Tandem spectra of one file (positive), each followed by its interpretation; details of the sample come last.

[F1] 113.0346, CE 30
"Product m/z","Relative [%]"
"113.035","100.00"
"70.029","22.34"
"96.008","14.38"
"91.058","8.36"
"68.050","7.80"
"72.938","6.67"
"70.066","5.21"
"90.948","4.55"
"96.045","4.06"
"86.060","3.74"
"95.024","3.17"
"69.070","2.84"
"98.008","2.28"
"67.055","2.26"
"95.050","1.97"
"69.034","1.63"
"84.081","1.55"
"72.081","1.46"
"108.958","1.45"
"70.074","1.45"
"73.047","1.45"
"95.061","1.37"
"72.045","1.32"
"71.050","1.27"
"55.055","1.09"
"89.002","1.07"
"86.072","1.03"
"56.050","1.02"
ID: Tentatively Uracil, O=c1cc[nH]c(=O)[nH]1 (C4H4N2O2, [M+H]+). RT = 5.3 min

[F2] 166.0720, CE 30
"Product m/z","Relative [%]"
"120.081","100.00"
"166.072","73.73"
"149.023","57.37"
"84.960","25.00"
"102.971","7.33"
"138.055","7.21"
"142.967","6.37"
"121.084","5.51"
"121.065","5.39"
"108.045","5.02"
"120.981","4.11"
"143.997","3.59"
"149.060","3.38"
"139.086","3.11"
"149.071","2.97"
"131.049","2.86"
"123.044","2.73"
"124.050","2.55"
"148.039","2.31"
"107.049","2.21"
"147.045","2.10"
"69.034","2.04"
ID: Ion formula probably C6H8N5O+. This spectrum alone may not be enough to confirm it. Some main peaks are unassigned, so the spectrum may be mixed. The spectrum may be mixed. RT = 5.4 min

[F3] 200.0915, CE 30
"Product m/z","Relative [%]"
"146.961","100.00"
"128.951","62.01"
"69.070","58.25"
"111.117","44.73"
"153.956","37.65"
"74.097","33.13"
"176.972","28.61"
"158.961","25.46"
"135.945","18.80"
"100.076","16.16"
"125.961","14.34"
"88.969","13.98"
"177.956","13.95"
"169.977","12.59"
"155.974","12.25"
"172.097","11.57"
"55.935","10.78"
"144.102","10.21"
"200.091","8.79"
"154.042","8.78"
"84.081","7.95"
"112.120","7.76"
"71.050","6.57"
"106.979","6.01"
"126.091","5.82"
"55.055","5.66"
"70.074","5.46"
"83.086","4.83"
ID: Ion formula probably C9H14NO4+. Some main peaks are unassigned, so the spectrum may be mixed. The spectrum may be mixed. RT = 5.4 min

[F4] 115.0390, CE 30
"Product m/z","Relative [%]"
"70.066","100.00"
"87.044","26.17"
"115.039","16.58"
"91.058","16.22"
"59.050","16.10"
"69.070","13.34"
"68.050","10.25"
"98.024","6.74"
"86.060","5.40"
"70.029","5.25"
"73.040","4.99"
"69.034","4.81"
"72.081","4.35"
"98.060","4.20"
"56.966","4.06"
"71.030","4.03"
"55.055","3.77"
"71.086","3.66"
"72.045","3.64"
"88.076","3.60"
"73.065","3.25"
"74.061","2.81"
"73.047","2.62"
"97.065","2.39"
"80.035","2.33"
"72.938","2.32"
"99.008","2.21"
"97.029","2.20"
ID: By mass alone: 87.044 C4H7O2+, 70.029 C3H4NO+, 59.050 C3H7O+. The spectrum may be mixed. RT = 5.4 min

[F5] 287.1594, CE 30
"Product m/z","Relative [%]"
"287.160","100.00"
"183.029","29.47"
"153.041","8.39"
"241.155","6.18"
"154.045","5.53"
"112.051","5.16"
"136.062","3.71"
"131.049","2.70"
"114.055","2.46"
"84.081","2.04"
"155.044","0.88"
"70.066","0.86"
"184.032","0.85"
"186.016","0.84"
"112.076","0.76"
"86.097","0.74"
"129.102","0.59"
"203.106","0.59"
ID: Mass differences fit CH2O2 to 241.155. By mass alone: 136.062 C5H6N5+, 114.055 C5H8NO2+, 112.051 C4H6N3O+, 84.081 C5H10N+. RT = 5.4 min

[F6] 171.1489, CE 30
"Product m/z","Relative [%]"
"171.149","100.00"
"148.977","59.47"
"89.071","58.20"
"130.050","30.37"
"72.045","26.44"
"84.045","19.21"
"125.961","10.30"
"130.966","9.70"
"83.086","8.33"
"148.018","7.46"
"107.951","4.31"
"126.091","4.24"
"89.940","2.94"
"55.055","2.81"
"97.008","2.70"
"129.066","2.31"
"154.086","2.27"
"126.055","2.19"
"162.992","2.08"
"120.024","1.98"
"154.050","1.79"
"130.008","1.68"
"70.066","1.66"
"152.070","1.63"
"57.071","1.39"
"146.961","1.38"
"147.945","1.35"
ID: Ion formula probably C9H19N2O+. RT = 5.3 min

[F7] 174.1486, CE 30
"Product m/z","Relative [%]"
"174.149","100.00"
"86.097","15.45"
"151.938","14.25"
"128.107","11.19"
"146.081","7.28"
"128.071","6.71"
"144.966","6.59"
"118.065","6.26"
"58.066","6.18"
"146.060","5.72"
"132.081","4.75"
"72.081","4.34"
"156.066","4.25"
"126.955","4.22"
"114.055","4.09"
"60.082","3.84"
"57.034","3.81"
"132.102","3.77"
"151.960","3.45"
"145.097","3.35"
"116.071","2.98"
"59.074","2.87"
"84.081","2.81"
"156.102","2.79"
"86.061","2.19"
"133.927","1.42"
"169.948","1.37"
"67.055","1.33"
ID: Ion formula C9H20NO2+; adduct and structure open. The spectrum may be mixed. RT = 5.3 min

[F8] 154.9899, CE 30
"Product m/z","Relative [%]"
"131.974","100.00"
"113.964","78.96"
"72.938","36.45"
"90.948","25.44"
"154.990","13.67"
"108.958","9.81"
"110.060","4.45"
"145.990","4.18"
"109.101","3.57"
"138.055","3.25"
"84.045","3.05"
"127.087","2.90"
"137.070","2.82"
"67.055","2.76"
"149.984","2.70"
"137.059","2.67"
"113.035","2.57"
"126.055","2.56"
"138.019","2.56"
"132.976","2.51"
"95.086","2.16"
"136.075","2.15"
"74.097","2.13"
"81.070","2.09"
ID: Likely inorganic or metal-containing ion. Estimated probability 0.80. RT = 5.3 min

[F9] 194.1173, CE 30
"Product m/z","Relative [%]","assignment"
"194.117","100.00","precursor"
"135.044","28.10","C8H7O2+ (loss of C3H9N)"
"58.066","11.05","C3H8N+"
"177.054","3.72",""
"170.973","1.46",""
"120.081","1.42","C8H10N+ (loss of C3H6O2)"
"145.028","1.12",""
"149.060","1.11",""
"136.047","1.05",""
"133.028","1.01",""
"153.040","0.99",""
"148.076","0.96",""
"134.081","0.96",""
"141.970","0.96",""
"70.066","0.89",""
"166.086","0.89",""
"176.070","0.84",""
"163.039","0.82",""
"107.049","0.82",""
"86.097","0.81",""
"148.112","0.79",""
"98.060","0.70",""
"137.059","0.69",""
"178.027","0.64",""
ID: Tentatively (4-carboxyphenyl)methyl-trimethylazanium, C[N+](C)(C)Cc1ccc(C(=O)O)cc1 or a related isomer (C11H16NO2, [M]+). Estimated probability 0.51. RT = 5.4 min.
Ranked candidates for C11H16NO2 [M]+: (4-carboxyphenyl)methyl-trimethylazanium, C[N+](C)(C)Cc1ccc(C(=O)O)cc1 0.42; (3-carboxyphenyl)methyl-trimethylazanium, C[N+](C)(C)Cc1cccc(C(=O)O)c1 0.06; none of these 0.52

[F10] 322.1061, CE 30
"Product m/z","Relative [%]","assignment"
"150.058","100.00","C5H12NO2S+"
"104.053","55.18","C4H10NS+"
"145.061","45.02","C5H9N2O3+"
"210.087","31.88","C9H12N3O3+"
"127.050","28.08","C5H7N2O2+"
"133.032","23.84","C5H9O2S+"
"173.056","22.20","C6H9N2O4+"
"207.080","18.23","C7H15N2O3S+"
"159.076","15.81","C6H11N2O3+"
"113.071","15.15","C5H9N2O+"
"70.029","13.35","C3H4NO+"
"161.074","12.01","C6H13N2OS+"
"56.050","10.66","C3H6N+"
"100.039","8.32","C4H6NO2+"
"84.045","7.53","C4H6NO+"
"256.093","7.40","C10H14N3O5+ (loss of CH6OS)"
"84.081","6.84","C5H10N+"
"99.056","4.00","C4H7N2O+"
"117.066","3.82",""
"70.066","3.23",""
"136.061","2.81",""
"219.058","2.73",""
"61.011","2.42",""
"129.102","2.33",""
"189.069","2.20",""
ID: Tentatively Asp-Gly-Met, CSCCC(NC(=O)CNC(=O)C(N)CC(=O)O)C(=O)O or a related isomer (C11H19N3O6S, [M+H]+). Estimated probability 0.51. RT = 5.4 min.
Ranked candidates for C11H19N3O6S [M+H]+: Asp-Gly-Met, CSCCC(NC(=O)CNC(=O)C(N)CC(=O)O)C(=O)O 0.11; none of these 0.89

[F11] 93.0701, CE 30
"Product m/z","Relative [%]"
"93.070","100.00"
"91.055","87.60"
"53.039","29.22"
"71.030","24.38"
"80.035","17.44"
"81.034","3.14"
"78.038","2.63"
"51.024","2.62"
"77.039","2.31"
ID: Ion formula probably C7H9+. May be an in-source fragment. RT = 5.4 min

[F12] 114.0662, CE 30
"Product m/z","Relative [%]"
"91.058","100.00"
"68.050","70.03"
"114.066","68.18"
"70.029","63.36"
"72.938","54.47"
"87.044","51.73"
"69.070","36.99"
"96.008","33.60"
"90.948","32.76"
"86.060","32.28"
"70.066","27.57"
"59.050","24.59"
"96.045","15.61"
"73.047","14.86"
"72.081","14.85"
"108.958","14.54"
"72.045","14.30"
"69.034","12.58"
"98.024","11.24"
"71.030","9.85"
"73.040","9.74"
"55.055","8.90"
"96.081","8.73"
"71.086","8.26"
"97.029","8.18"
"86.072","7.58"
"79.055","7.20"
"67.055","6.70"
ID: Ion formula probably C4H8N3O+. This spectrum alone may not be enough to confirm it. The spectrum may be mixed. RT = 5.3 min

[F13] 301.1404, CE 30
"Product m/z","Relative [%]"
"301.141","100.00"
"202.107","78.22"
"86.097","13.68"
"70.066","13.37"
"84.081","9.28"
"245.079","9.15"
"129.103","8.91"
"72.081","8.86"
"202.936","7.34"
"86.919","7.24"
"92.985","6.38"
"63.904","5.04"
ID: Mass differences fit C4H8 to 245.079. By mass alone: 129.103 C6H13N2O+, 86.097 C5H12N+, 84.081 C5H10N+, 72.081 C4H10N+, 70.066 C4H8N+. Often a marker: 86.097 (leucine or isoleucine immonium), 70.066 (proline immonium); isomers are possible. RT = 5.3 min

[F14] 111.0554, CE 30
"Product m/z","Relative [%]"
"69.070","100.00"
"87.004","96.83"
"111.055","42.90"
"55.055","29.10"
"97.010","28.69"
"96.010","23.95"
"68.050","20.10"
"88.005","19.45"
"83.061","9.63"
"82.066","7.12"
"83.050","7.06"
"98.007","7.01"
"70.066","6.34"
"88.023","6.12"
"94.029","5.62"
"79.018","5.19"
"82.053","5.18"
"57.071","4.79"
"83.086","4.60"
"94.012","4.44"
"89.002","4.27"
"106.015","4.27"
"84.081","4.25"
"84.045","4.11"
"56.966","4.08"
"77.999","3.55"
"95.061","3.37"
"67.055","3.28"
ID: Ion formula probably C5H7N2O+. This spectrum alone may not be enough to confirm it. Some main peaks are unassigned, so the spectrum may be mixed. The spectrum may be mixed. RT = 5.4 min

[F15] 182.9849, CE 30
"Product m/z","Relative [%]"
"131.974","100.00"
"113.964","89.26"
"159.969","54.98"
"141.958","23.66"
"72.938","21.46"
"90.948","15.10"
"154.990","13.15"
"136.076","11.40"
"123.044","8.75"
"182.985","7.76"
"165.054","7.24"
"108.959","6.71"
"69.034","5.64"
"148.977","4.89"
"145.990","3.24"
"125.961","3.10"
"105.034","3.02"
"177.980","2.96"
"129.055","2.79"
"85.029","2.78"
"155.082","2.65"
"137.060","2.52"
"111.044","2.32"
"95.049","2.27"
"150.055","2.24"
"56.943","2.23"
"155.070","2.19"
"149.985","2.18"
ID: Likely inorganic or metal-containing ion. Estimated probability 0.80. RT = 5.4 min

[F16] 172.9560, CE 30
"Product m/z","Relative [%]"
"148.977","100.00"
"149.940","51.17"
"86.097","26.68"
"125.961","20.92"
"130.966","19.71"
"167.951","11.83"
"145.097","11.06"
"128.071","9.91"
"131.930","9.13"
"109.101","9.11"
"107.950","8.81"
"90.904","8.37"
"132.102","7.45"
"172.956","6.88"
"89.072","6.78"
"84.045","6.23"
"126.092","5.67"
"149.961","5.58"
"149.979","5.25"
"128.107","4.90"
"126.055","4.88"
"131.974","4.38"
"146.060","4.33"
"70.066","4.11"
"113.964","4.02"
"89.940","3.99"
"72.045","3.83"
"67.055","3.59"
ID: Likely inorganic or metal-containing ion. Estimated probability 0.80. RT = 5.4 min

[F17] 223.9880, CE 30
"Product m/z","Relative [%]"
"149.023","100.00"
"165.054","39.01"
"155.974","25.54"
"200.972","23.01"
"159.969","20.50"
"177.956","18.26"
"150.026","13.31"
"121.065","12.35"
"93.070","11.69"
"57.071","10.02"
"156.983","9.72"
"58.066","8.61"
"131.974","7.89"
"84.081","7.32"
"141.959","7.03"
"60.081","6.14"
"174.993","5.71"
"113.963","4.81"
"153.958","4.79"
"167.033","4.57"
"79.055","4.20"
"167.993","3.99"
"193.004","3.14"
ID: No annotation. The spectrum may be mixed. RT = 5.3 min

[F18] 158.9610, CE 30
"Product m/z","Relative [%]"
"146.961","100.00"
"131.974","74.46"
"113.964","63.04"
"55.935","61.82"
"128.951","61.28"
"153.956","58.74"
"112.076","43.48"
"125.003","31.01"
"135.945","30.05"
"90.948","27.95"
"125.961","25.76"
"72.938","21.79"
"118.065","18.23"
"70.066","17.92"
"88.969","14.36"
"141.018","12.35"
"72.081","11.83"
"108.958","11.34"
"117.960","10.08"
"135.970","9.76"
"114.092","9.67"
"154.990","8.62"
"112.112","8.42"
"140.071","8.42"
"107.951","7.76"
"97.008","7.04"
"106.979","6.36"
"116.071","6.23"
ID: Likely inorganic or metal-containing ion. Estimated probability 0.80. RT = 5.4 min

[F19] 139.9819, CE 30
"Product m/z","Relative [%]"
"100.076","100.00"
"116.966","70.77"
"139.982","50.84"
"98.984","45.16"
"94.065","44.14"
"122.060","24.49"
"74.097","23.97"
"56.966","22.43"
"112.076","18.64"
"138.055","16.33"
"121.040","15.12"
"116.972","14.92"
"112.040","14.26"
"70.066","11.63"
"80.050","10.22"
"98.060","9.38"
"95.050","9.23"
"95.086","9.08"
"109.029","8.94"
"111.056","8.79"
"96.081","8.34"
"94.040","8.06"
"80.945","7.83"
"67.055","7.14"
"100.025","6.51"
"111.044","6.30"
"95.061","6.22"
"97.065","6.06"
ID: Unknown. The spectrum may be mixed. RT = 5.4 min

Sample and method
Source: Mus musculus
Mass spectrometer: Thermo Q Exactive Orbitrap
Material: kidney
Treatment: sham surgery
Method: positive mode
Strain: C57BL/6
Time: day 21 after surgery
Title: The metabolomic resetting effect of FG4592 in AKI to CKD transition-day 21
